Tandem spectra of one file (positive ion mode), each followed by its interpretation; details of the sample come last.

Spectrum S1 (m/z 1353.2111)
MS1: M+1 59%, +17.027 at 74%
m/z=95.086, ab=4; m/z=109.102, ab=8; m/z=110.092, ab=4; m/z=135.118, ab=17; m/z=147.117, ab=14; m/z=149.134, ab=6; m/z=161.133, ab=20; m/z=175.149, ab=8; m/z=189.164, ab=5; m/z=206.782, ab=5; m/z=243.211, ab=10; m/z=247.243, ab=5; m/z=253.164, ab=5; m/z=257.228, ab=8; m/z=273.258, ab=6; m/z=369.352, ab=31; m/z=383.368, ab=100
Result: By mass alone: 161.133 C12H17+, 149.134 C11H17+, 147.117 C11H15+, 135.118 C10H15+, 109.102 C8H13+. Elutes at 21.5 min. Collision energy 27.5.

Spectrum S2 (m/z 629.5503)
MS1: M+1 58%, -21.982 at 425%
m/z=67.055, ab=41, id=C5H7+; m/z=81.070, ab=57, id=C6H9+; m/z=83.086, ab=59, id=C6H11+; m/z=91.950, ab=100; m/z=95.086, ab=88, id=C7H11+; m/z=109.102, ab=46, id=C8H13+; m/z=273.834, ab=40; m/z=335.191, ab=36; m/z=392.655, ab=36; m/z=529.136, ab=39; m/z=629.554, ab=75, id=C41H73O4+ (precursor)
Result: Best ion formula, uncertain: C41H73O4+. Estimated probability 0.58. Elutes at 21.5 min. Collision energy 27.5.

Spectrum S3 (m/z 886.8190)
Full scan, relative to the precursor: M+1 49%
m/z=71.086, ab=100, id=C5H11+; m/z=79.872, ab=16; m/z=85.101, ab=86, id=C6H13+; m/z=91.953, ab=64; m/z=97.102, ab=25, id=C7H13+; m/z=111.924, ab=19; m/z=162.073, ab=18; m/z=336.732, ab=20; m/z=712.333, ab=19; m/z=753.687, ab=21; m/z=769.277, ab=19
Result: Best ion formula, uncertain: C57H108NO5+. Elutes at 21.5 min. Collision energy 27.5.

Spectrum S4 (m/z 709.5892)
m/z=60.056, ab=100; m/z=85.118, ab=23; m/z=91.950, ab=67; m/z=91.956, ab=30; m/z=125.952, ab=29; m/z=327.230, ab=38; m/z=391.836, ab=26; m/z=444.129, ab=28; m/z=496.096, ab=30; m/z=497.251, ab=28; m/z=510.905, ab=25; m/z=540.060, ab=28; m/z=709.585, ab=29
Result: Ion formula C48H78NaO2+; adduct and structure open. Another ion of the same compound would help confirm this. Much of the strong signal is not assigned to this ion. Elutes at 21.5 min. Collision energy 27.5.

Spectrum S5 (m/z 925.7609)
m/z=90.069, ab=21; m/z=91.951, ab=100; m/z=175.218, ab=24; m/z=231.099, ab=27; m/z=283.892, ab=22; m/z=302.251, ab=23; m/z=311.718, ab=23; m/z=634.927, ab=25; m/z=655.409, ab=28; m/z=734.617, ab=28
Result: Best ion formula, uncertain: C57H106KO6+. Another ion of the same compound would help confirm this. Much of the strong signal is not assigned to this ion. Elutes at 21.5 min. Collision energy 27.5.

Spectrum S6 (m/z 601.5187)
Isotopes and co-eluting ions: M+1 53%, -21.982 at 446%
m/z=67.055, ab=55, id=C5H7+; m/z=69.070, ab=63, id=C5H9+; m/z=81.070, ab=100, id=C6H9+; m/z=83.086, ab=49, id=C6H11+; m/z=91.953, ab=27; m/z=93.070, ab=27, id=C7H9+; m/z=95.086, ab=99, id=C7H11+; m/z=97.102, ab=40, id=C7H13+; m/z=107.086, ab=25, id=C8H11+; m/z=109.102, ab=54, id=C8H13+; m/z=121.102, ab=39, id=C9H13+; m/z=123.117, ab=33, id=C9H15+; m/z=133.102, ab=20, id=C10H13+; m/z=135.118, ab=31, id=C10H15+; m/z=137.133, ab=16, id=C10H17+; m/z=263.238, ab=25, id=C18H31O+; m/z=532.900, ab=14; m/z=601.518, ab=55, id=C39H69O4+ (precursor)
Result: C39H69O4+; most likely C39H70O5 as [M+H-H2O]+. No structure assigned. Estimated probability 0.87. Elutes at 21.5 min. Collision energy 27.5.

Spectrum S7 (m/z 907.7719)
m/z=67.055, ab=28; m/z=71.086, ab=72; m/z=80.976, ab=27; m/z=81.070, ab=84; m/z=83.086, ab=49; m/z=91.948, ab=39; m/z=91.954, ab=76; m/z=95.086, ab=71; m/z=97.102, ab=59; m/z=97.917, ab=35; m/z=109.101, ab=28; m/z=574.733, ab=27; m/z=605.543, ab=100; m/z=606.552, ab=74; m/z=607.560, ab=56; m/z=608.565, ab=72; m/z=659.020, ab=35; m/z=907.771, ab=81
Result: Ion formula C57H104NaO6+; adduct and structure open. Another ion of the same compound would help confirm this. The spectrum may be mixed. Elutes at 21.6 min. Collision energy 27.5.

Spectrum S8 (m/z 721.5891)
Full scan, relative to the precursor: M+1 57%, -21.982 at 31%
m/z=71.085, ab=6, id=C5H11+; m/z=86.970, ab=6; m/z=91.950, ab=23; m/z=149.133, ab=10, id=C11H17+; m/z=297.022, ab=9; m/z=350.019, ab=7; m/z=353.246, ab=100, id=C22H34NaO2+; m/z=528.063, ab=8; m/z=721.592, ab=43, id=C49H78NaO2+ (precursor)
Result: Tentatively the lipid CE 22:5 (C49H78O2, [M+Na]+). Another ion of the same compound would help confirm this. Estimated probability 0.64. Elutes at 21.5 min. Collision energy 27.5.

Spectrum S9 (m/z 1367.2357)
m/z=95.086, ab=12, id=C7H11+; m/z=109.102, ab=15, id=C8H13+; m/z=121.102, ab=8, id=C9H13+; m/z=135.117, ab=24, id=C10H15+; m/z=147.117, ab=30, id=C11H15+; m/z=149.133, ab=12, id=C11H17+; m/z=161.133, ab=32, id=C12H17+; m/z=175.149, ab=14, id=C13H19+; m/z=189.165, ab=8, id=C14H21+; m/z=203.180, ab=9, id=C15H23+; m/z=215.180, ab=10, id=C16H23+; m/z=243.212, ab=15, id=C18H27+; m/z=257.227, ab=9, id=C19H29+; m/z=287.274, ab=8, id=C21H35+; m/z=369.353, ab=100, id=C27H45+; m/z=370.356, ab=45; m/z=397.384, ab=65, id=C29H49+; m/z=398.387, ab=26
Result: Probably CE 20:3, C47H78O2, as [2M+NH4]+. Another ion of the same compound would help confirm this. Estimated probability 0.88. Elutes at 21.6 min. Collision energy 27.5.

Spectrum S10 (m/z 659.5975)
m/z=57.070, ab=57, id=C4H9+; m/z=67.054, ab=45, id=C5H7+; m/z=69.070, ab=23, id=C5H9+; m/z=71.086, ab=39, id=C5H11+; m/z=81.070, ab=74, id=C6H9+; m/z=83.086, ab=43, id=C6H11+; m/z=85.102, ab=31, id=C6H13+; m/z=91.948, ab=50; m/z=91.954, ab=78; m/z=95.086, ab=100, id=C7H11+; m/z=97.102, ab=24, id=C7H13+; m/z=109.102, ab=48, id=C8H13+; m/z=137.133, ab=28, id=C10H17+; m/z=207.961, ab=23; m/z=530.069, ab=29; m/z=659.597, ab=87, id=C43H79O4+ (precursor)
Result: C43H79O4+; most likely C43H80O5 as [M+H-H2O]+. No structure assigned. Class: Glycerolipids. Estimated probability 0.86. Elutes at 21.6 min. Collision energy 27.5.

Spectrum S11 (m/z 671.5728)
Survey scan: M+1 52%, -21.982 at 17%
m/z=91.952, ab=17; m/z=109.102, ab=3; m/z=121.846, ab=3; m/z=135.117, ab=5, id=C10H15+; m/z=147.118, ab=8, id=C11H15+; m/z=149.134, ab=3; m/z=161.134, ab=7, id=C12H17+; m/z=175.149, ab=4; m/z=284.229, ab=3; m/z=303.230, ab=100, id=C18H32NaO2+; m/z=303.264, ab=4; m/z=369.353, ab=11, id=C27H45+; m/z=671.577, ab=66, id=C45H76NaO2+ (precursor)
Result: Tentatively the lipid CE 18:2 (C45H76O2, [M+Na]+). Estimated probability 0.57. Elutes at 21.5 min. Collision energy 27.5.

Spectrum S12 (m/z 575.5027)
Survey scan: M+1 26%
m/z=57.070, ab=64, id=C4H9+; m/z=67.055, ab=66, id=C5H7+; m/z=69.070, ab=40, id=C5H9+; m/z=71.086, ab=50, id=C5H11+; m/z=81.070, ab=90, id=C6H9+; m/z=83.086, ab=43, id=C6H11+; m/z=85.101, ab=38, id=C6H13+; m/z=91.949, ab=44; m/z=91.955, ab=33; m/z=95.086, ab=100, id=C7H11+; m/z=101.033, ab=19; m/z=109.102, ab=56, id=C8H13+; m/z=111.081, ab=22, id=C7H11O+; m/z=123.118, ab=32, id=C9H15+; m/z=166.937, ab=20; m/z=394.662, ab=20; m/z=438.527, ab=20; m/z=575.505, ab=48, id=C37H67O4+ (precursor)
Result: Best ion formula, uncertain: C37H67O4+. The call may need more than this one scan. Estimated probability 0.60. Elutes at 21.5 min. Collision energy 27.5.

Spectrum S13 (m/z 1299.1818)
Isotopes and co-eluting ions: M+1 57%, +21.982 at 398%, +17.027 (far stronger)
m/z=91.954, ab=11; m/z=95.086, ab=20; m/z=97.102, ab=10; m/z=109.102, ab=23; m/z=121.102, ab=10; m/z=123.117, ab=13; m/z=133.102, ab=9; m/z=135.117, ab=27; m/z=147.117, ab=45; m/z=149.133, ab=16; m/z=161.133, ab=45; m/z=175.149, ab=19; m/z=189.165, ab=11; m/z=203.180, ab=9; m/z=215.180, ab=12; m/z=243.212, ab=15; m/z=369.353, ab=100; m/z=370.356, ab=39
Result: By mass alone: 161.133 C12H17+, 149.133 C11H17+, 147.117 C11H15+, 135.117 C10H15+, 133.102 C10H13+, 123.117 C9H15+, 121.102 C9H13+, 109.102 C8H13+, 97.102 C7H13+, 95.086 C7H11+. Elutes at 21.6 min. Collision energy 27.5.

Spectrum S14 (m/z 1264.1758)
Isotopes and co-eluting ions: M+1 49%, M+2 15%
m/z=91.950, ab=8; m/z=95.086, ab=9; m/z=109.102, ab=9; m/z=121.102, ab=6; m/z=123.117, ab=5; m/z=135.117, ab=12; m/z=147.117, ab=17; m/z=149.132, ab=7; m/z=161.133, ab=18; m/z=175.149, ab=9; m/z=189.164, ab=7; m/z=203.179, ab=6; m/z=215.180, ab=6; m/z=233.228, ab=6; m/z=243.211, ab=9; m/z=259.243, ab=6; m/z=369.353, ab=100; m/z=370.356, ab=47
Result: By mass alone: 161.133 C12H17+, 149.132 C11H17+, 147.117 C11H15+, 135.117 C10H15+, 123.117 C9H15+, 121.102 C9H13+, 109.102 C8H13+, 95.086 C7H11+. Elutes at 21.6 min. Collision energy 27.5.

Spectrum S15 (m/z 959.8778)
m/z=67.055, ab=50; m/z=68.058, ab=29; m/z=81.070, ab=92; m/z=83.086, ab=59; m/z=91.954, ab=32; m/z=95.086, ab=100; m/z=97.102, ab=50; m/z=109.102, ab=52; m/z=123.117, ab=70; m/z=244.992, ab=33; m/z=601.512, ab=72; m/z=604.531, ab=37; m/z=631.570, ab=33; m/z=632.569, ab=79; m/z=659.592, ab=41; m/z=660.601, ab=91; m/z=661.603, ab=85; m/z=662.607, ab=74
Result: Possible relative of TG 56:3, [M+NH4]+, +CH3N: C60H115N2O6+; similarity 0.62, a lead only. By mass alone: 123.117 C9H15+, 109.102 C8H13+, 97.102 C7H13+, 95.086 C7H11+, 83.086 C6H11+, 81.070 C6H9+, 67.055 C5H7+. Elutes at 21.6 min. Collision energy 27.5.

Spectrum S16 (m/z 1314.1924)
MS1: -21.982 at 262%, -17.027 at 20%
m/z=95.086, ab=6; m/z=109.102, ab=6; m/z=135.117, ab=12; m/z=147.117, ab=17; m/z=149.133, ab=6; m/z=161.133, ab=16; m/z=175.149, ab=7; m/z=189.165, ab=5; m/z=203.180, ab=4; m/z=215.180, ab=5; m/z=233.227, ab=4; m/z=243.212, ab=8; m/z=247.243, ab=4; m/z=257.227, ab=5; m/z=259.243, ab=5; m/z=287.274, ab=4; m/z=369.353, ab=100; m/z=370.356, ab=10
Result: By mass alone: 161.133 C12H17+, 149.133 C11H17+, 147.117 C11H15+, 135.117 C10H15+, 109.102 C8H13+, 95.086 C7H11+. Elutes at 21.5 min. Collision energy 27.5.

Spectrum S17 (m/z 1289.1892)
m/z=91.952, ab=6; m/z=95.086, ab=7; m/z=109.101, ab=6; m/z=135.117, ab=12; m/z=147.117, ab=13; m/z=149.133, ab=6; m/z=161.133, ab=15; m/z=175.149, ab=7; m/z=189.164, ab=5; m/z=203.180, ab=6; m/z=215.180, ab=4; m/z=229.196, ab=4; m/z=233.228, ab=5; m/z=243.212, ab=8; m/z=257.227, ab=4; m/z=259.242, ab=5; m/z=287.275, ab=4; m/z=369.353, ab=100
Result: By mass alone: 161.133 C12H17+, 149.133 C11H17+, 147.117 C11H15+, 135.117 C10H15+, 109.101 C8H13+, 95.086 C7H11+. Elutes at 21.6 min. Collision energy 27.5.

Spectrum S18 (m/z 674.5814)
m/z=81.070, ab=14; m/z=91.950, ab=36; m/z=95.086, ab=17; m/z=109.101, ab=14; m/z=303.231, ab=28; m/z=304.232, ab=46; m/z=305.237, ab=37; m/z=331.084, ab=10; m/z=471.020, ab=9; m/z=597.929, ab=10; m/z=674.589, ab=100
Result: By mass alone: 109.101 C8H13+, 95.086 C7H11+, 81.070 C6H9+. Elutes at 21.5 min. Collision energy 27.5.

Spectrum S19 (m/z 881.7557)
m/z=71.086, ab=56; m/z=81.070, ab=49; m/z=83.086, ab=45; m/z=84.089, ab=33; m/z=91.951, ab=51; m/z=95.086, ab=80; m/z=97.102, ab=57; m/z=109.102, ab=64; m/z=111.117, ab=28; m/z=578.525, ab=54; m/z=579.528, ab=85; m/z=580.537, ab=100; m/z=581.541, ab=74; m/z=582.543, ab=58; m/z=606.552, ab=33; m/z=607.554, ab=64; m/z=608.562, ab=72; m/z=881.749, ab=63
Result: By mass alone: 111.117 C8H15+, 109.102 C8H13+, 97.102 C7H13+, 95.086 C7H11+, 83.086 C6H11+, 81.070 C6H9+, 71.086 C5H11+. The spectrum may be mixed. Elutes at 21.5 min. Collision energy 27.5.

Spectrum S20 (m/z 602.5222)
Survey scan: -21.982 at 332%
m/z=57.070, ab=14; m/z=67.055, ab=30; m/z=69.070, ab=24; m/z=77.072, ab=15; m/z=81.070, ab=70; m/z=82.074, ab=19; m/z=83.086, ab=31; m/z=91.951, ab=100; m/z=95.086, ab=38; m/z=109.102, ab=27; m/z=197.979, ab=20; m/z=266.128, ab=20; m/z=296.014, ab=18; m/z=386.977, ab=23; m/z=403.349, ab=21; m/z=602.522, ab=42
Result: Ion formula C39H69O4+; adduct and structure open. The selected precursor is its M+1 isotope peak. Elutes at 21.5 min. Collision energy 27.5.

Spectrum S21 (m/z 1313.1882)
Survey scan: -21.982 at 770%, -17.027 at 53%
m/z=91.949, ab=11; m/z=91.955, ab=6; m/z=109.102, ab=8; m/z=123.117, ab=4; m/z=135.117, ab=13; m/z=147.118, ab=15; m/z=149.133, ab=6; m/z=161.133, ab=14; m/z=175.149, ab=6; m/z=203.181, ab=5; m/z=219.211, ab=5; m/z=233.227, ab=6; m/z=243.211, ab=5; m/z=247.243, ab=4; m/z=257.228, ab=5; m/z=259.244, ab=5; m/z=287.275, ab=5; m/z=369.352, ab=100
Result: By mass alone: 161.133 C12H17+, 149.133 C11H17+, 147.118 C11H15+, 135.117 C10H15+, 109.102 C8H13+. Elutes at 21.5 min. Collision energy 27.5.

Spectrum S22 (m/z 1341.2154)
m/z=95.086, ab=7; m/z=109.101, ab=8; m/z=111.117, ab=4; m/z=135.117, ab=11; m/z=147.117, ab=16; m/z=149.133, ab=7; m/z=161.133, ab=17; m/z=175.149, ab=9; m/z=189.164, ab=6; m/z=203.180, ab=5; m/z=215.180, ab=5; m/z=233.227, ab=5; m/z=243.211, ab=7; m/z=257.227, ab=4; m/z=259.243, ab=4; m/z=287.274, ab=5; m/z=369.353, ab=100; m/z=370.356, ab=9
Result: By mass alone: 161.133 C12H17+, 149.133 C11H17+, 147.117 C11H15+, 135.117 C10H15+, 109.101 C8H13+, 95.086 C7H11+. Elutes at 21.5 min. Collision energy 27.5.

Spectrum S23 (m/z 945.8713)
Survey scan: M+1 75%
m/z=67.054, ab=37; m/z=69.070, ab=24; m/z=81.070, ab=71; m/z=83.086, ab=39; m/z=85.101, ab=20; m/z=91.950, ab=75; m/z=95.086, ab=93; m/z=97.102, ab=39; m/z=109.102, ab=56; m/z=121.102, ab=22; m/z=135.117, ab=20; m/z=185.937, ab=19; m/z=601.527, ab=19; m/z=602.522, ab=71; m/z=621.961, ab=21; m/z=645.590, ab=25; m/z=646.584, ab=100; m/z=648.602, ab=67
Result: Ion formula C60H114NO6+; adduct and structure open. Class: Glycerolipids. The selected precursor is its M+1 isotope peak. Estimated probability 0.90. Elutes at 21.5 min. Collision energy 27.5.

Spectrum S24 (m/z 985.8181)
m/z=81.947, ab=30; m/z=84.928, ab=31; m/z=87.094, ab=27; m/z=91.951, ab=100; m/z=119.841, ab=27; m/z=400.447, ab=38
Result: Ion formula C63H110NaO6+; adduct and structure open. Another ion of the same compound would help confirm this. Much of the strong signal is not assigned to this ion. Elutes at 21.5 min. Collision energy 27.5.

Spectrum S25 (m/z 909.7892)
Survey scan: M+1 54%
m/z=69.070, ab=6, id=C5H9+; m/z=81.070, ab=6, id=C6H9+; m/z=83.086, ab=5, id=C6H11+; m/z=85.102, ab=4, id=C6H13+; m/z=91.950, ab=15; m/z=95.086, ab=11, id=C7H11+; m/z=101.088, ab=5; m/z=200.250, ab=4; m/z=520.055, ab=4; m/z=577.524, ab=5, id=C37H69O4+; m/z=603.534, ab=11; m/z=605.550, ab=9; m/z=607.569, ab=5; m/z=608.570, ab=7; m/z=625.515, ab=16, id=C39H70NaO4+; m/z=627.534, ab=8; m/z=787.529, ab=5; m/z=909.792, ab=100, id=C57H106NaO6+ (precursor)
Result: C57H106NaO6+; most likely C57H106O6 as [M+Na]+. No structure assigned. Estimated probability 0.88. Elutes at 21.6 min. Collision energy 27.5.

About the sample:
Species: Mus musculus
Mass spectrometer: Thermo Q Exactive Orbitrap
Medium: high-fat diet
Treatment: dimethyl fumarate
Material: blood plasma
Sample metadata: sample source: Plasma; diet: HFD; chromatography: Reversed phase; Thermo Acclaim C30 (150 x 2.1mm,3um)
Data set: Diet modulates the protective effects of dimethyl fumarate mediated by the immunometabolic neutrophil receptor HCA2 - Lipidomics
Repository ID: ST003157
